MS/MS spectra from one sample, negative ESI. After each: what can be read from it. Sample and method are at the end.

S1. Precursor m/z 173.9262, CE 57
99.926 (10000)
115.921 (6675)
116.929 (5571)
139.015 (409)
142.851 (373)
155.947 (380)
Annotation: Reads as metal adduct ion. Estimated probability 0.86. RT 6.9 min.

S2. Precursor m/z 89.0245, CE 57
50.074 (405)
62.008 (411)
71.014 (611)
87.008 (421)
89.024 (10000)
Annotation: [M-H]- of C3H6O3; a weak lead is Dihydroxyacetone, O=C(CO)CO or something close to it. RT 6.9 min.

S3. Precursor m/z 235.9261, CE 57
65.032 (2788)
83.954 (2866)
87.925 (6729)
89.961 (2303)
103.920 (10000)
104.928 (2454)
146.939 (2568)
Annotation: Reads as inorganic or metal-containing ion. Estimated probability 0.80. RT 6.9 min.

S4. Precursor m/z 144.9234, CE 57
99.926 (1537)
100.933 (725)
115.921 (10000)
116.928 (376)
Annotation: Reads as inorganic or metal-containing ion. Estimated probability 0.80. RT 6.9 min.

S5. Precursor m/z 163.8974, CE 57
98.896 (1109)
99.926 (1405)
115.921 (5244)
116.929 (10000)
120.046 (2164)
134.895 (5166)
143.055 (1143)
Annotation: Reads as inorganic or metal-containing ion. Estimated probability 0.80. RT 6.9 min.

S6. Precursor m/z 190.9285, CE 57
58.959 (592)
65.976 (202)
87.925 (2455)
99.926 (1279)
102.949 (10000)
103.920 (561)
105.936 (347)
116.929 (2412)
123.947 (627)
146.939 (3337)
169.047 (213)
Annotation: Reads as inorganic or metal-containing ion. Estimated probability 0.80. RT 6.9 min.

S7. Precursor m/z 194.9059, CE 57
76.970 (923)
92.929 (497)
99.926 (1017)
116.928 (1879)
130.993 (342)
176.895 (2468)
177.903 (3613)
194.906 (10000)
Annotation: Reads as inorganic or metal-containing ion. Estimated probability 0.80. RT 6.9 min.

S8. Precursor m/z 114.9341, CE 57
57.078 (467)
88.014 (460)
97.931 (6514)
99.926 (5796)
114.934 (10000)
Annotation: Reads as inorganic or metal-containing ion. Estimated probability 0.65. RT 6.9 min.

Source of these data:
Acquired on: Thermo Q Exactive HF hybrid Orbitrap
Sample metadata: run type: blank
Title: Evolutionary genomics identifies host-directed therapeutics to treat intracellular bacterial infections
